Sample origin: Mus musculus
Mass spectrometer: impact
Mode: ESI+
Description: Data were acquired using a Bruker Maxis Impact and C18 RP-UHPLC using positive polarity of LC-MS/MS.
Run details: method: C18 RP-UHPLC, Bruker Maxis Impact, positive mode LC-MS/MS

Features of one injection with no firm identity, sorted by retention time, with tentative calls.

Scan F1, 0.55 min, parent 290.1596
60.0835 6
85.0290 85 C4H5O2+
86.0325 6
101.0597 48 C5H9O2+
111.0435 100 C6H7O2+
112.0468 12
120.0796 71 C8H10N+
121.0815 9
123.0531 7
129.0553 24 C6H9O3+
130.0553 5
131.0455 9
138.0206 8
139.0034 5
144.1014 32 C7H14NO2+
145.1066 5
149.0566 6
150.0550 9 C8H8NO2+
166.0865 23
213.0749 24 C10H13O5+ loss of C3H11NO
231.0851 14 C10H15O6+ loss of C3H9N
252.0513 6
290.1589 47 C13H24NO6+ precursor
Call: Likely the lipid CAR 6:1;O2 (C13H23NO6, [M+H]+).

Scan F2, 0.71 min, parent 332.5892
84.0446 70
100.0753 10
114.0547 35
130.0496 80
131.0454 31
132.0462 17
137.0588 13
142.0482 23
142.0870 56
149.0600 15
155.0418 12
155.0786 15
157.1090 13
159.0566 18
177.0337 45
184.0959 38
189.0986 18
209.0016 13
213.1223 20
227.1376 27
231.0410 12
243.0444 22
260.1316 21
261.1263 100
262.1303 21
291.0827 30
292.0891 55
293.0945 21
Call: Low-mass fragments fit 130.0496 C5H8NO3+, 114.0547 C5H8NO2+, 84.0446 C4H6NO+. Often a marker: 84.0446 (glutamate or glutamine fragment); isomers are possible. Formula: undetermined. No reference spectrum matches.

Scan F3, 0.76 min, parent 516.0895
97.0290 4
136.0610 100
137.0642 6
344.0214 6
349.0588 3
362.0321 4
415.0590 5
429.0232 11
447.0296 10 C10H17N4O12P2+ loss of C4H7N
502.0756 5 C13H22N5O12P2+ loss of CH2
Call: Ion C14H24N5O12P2+, likely [M+H]+ of C14H23N5O12P2; structure open.
Ranked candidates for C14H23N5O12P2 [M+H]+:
- CC(O)C(O)COP(=O)(O)OP(=O)(O)OCC1OC(n2cnc3c(N)ncnc32)C(O)C1O, p=0.50
- other, p=0.50

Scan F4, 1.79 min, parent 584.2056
118.0318 6 C4H8NOS+
147.0586 35 C5H11N2OS+
149.0732 15 C5H13N2OS+
177.0325 13
181.0468 7
199.0726 5
209.0072 6
222.0745 6
231.0448 27
232.0443 5
254.0632 11
288.0640 6
293.1021 7
296.0725 7
308.0719 5
325.0988 100
326.1017 10
327.0962 8
379.1099 17
391.1095 8
436.1309 4
437.1483 16
454.1429 21
509.1744 6 C19H33N4O8S2+ loss of C2H5NO2
558.0146 8
566.1919 15 C21H36N5O9S2+ loss of H2O
567.2014 5
584.2017 8 C21H38N5O10S2+ precursor
Call: Best ion formula, uncertain: C21H38N5O10S2+.

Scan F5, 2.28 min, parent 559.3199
86.0965 2 C5H12N+
112.0875 3 C5H10N3+
114.0548 2 C5H8NO2+
115.0853 5
136.0610 3
157.1086 2 C6H13N4O+
185.0914 8 C8H13N2O3+
186.1211 4
211.1195 29 C9H15N4O2+
212.1195 3
219.1331 4
225.1738 2
271.1779 2
282.1586 1 C17H20N3O+
299.1772 2
313.1962 4
324.1703 5
341.1932 19
342.1999 3
358.2098 6
359.2051 4
375.2332 2
376.2354 2
426.2829 3
454.2764 3 C20H36N7O5+
472.2867 5 C20H38N7O6+ loss of C3H5NO2
541.3097 4 C23H41N8O7+ loss of H2O
559.3190 100 C23H43N8O8+ precursor
Call: Ion C23H43N8O8+, likely [M+H]+ of C23H42N8O8; structure open.

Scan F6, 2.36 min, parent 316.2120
81.0704 8 C6H9+
84.0811 10 C5H10N+
85.0293 4
95.0878 6
102.0918 100 C5H12NO+
103.0943 4
115.0373 11
123.1161 35 C9H15+
124.1219 5
128.1071 8 C7H14NO+
136.0609 8 C4H10NO4+
149.0614 4
184.1711 5
190.9594 4
211.1206 5
243.0855 5
282.1553 3
308.8780 6
316.2096 19 C16H30NO5+ precursor
Call: Ion C16H30NO5+, likely [M+H]+ of C16H29NO5; structure open. Class: Fatty Acyls.
Ranked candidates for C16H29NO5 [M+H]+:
- COC(=O)CCC(=O)OCCN1C(C)(C)CC(O)CC1(C)C, p=0.11
- CC1(C)CC(OC(=O)CCCC(=O)O)CC(C)(C)N1CCO (in silico), p=0.03
- COC(=O)CCC(=O)OC1CC(C)(C)N(CCO)C(C)(C)C1 (in silico), p=0.03
- other, p=0.83

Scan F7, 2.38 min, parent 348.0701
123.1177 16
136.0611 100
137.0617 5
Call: [M+H]+ of C10H14N5O7P, probably adenosine 5'-monophosphate, Nc1ncnc2c1ncn2C1OC(COP(=O)(O)O)C(O)C1O. Class: Purine nucleotides.
Ranked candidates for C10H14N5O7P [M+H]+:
- adenosine 5'-monophosphate, Nc1ncnc2c1ncn2C1OC(COP(=O)(O)O)C(O)C1O, p=0.78
- 2'-Adenylic acid, Nc1ncnc2c1ncn2C1OC(CO)C(O)C1OP(=O)(O)O, p=0.05
- 3'-AMP, Nc1ncnc2c1ncn2C1OC(CO)C(OP(=O)(O)O)C1O, p=0.04
- 7-(5-O-phosphono-ribofuranosyl)-7H-purin-2-amine, N=c1nc2ncn(C3OC(COP(=O)(O)O)C(O)C3O)c2c[nH]1, p=0.03
- other, p=0.10

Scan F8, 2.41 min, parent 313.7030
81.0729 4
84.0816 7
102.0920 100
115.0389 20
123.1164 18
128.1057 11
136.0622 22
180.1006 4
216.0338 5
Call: Low-mass fragments fit 84.0816 C5H10N+. Formula: undetermined. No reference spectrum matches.
